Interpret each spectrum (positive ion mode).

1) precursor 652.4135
89.0605;1.00 = C4H9O2+
133.0864;0.56 = C6H13O3+
635.3817;0.31
91.9314;0.31
177.1127;0.21 = C8H17O4+
652.4125;0.19 = precursor
87.0449;0.07 = C4H7O2+
340.1957;0.05
212.0931;0.05 = C10H14NO4+
111.9712;0.04
61.0068;0.04
Result: Tentatively HO-PEG14-OH, OCCOCCOCCOCCOCCOCCOCCOCCOCCOCCOCCOCCOCCOCCO (C28H58O15, [M+NH4]+). Likely class: Organooxygen compounds. Confidence 0.62. Retention time: 1.6 min.
Possible structures for C28H58O15 [M+NH4]+ (probability): HO-PEG14-OH, OCCOCCOCCOCCOCCOCCOCCOCCOCCOCCOCCOCCOCCOCCO: 0.62; not listed: 0.38

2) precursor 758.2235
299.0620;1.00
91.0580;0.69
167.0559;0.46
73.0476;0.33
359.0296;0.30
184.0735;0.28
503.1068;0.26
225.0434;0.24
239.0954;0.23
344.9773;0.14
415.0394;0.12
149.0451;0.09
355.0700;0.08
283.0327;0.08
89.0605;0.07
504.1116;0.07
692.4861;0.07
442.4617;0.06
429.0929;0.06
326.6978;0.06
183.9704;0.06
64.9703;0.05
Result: Reads as siloxane background ion. Confidence 0.95. Retention time: 1.5 min.

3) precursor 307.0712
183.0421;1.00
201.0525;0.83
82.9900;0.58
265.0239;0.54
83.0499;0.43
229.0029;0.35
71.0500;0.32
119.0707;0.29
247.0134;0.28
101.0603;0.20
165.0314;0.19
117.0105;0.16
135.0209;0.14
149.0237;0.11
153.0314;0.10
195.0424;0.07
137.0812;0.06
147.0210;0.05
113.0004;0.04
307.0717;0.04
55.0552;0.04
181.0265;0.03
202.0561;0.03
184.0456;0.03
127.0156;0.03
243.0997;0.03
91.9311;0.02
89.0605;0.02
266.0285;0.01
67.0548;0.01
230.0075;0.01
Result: Mass differences fit C3H6 to 265.0239. Low-mass fragments fit 119.0707 C5H11O3+, 71.0500 C4H7O+. Candidate ion formulas, none certain: C8H21O8P2+ (100% of fragment height). Retention time: 1.5 min.

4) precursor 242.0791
184.0737;1.00 = C5H15NO4P+ loss of C2H2O2
86.0972;0.21 = C5H12N+
242.0791;0.16 = precursor
185.0772;0.04
104.1075;0.03
116.9863;0.02
98.9758;0.02
106.0657;0.01
102.1283;0.01
71.0499;0.01
198.0899;0.01
Result: Ion formula probably C7H17NO6P+. Confidence 0.75. Retention time: 1.6 min.
Possible structures for C7H17NO6P [M+H]+ (probability): C[N+](C)(C)CCOP(=O)(O)OCC(=O)O: 0.38; not listed: 0.62

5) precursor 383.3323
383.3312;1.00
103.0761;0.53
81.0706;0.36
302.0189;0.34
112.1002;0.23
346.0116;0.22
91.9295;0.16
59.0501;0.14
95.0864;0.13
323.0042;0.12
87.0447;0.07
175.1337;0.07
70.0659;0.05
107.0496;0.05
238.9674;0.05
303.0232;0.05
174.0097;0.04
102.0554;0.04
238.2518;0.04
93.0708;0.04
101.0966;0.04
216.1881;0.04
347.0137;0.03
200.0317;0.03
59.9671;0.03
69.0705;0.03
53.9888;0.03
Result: Ion formula probably C27H43O+. A better scan would help confirm this. Retention time: 1.5 min.

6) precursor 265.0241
183.0421;1.00 = C5H12O5P+ from *CC(CO)(CO)COP(O)O
82.9900;0.86 = H4O3P+
201.0528;0.73
83.0499;0.57 = C5H7O+
71.0500;0.54 = C4H7O+
149.0236;0.52
119.0708;0.38 = C5H11O3+
101.0603;0.31 = C5H9O2+
135.0213;0.24 = C4H8O3P+
219.1752;0.24
229.0032;0.21 = C5H11O6P2+ loss of 2 H2O
153.0317;0.20 = C4H10O4P+
265.0260;0.17 = precursor
117.0107;0.15
165.0317;0.15 = C5H10O4P+ loss of H5O4P
130.0505;0.08
137.0810;0.06 = C5H13O4+
220.1774;0.06
91.9297;0.05
163.0176;0.05
135.9935;0.04
247.0137;0.04 = C5H13O7P2+ loss of H2O
186.9030;0.04
89.0607;0.04
199.9435;0.03
Result: [M+H]+ of C5H14O8P2, probably OCC(CO)(COP(O)O)COP(O)O. Confidence 0.75. Retention time: 1.6 min.
Possible structures for C5H14O8P2 [M+H]+ (probability): OCC(CO)(COP(O)O)COP(O)O: 0.75; not listed: 0.25

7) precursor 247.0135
183.0420;1.00
229.0027;0.56 = C5H11O6P2+ loss of H2O
165.0314;0.40 = C5H10O4P+ loss of H3O3P
117.0105;0.32
82.9900;0.29 = H4O3P+
83.0499;0.20 = C5H7O+
247.0135;0.19 = precursor
135.0208;0.09 = C4H8O3P+
147.0208;0.08 = C5H8O3P+ loss of H5O4P
71.0499;0.08 = C4H7O+
84.9603;0.05
184.0460;0.04
230.0058;0.03
124.0875;0.03
55.0551;0.02
91.9332;0.02
101.0603;0.01
116.0534;0.01
59.0612;0.01
Result: Ion C5H13O7P2+, likely [M+H]+ of C5H12O7P2; structure open. Confidence 0.90. Retention time: 1.5 min.

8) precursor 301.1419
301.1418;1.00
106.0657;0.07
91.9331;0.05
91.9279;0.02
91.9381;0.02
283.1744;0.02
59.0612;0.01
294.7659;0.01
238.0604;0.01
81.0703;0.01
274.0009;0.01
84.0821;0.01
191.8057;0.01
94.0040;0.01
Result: Low-mass fragments fit 106.0657 C7H8N+, 84.0821 C5H10N+, 81.0703 C6H9+, 59.0612 C2H7N2+. Possible markers: 84.0821 (lysine or pipecolate immonium). Retention time: 1.4 min.

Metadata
Sample origin: Homo sapiens
Acquired on: Q-Exactive
Preparation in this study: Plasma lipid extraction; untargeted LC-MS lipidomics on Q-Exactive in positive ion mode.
Clinical group: early-stage lung cancer
Material: plasma
Method: positive mode LC-MS, Q-Exactive
Dataset: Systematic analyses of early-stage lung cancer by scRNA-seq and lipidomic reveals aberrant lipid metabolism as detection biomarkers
